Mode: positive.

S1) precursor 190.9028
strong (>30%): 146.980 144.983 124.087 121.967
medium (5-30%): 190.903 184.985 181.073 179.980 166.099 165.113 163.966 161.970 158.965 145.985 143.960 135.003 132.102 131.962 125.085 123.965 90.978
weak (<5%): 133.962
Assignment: Likely inorganic or metal-containing ion. Elutes at 11.6 min.

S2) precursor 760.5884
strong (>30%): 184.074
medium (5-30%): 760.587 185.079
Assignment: Ion C42H83NO8P+, likely [M+H]+ of C42H82NO8P; structure open. Class: Glycerophospholipids. Elutes at 9.4 min.
Assigned peaks: m/z 760.587 C42H83NO8P+ (precursor); m/z 184.074 C5H15NO4P+

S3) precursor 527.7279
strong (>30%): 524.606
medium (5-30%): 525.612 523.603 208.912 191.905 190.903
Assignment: Likely inorganic or metal-containing ion. Elutes at 11.1 min.

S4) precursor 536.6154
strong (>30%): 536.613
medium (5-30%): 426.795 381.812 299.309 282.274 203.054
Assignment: Tentative composition C37H78N+. Elutes at 10.0 min.

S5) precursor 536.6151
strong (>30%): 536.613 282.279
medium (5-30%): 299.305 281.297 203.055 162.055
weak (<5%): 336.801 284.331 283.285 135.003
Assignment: Tentative composition C37H78N+. Elutes at 12.2 min.

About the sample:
Instrument: maXis
Run details: run type: blank; method: C18 RP-UHPLC, positive mode, maXis Impact
Dataset: GFOP - Food - Plate3 fermentedLQ
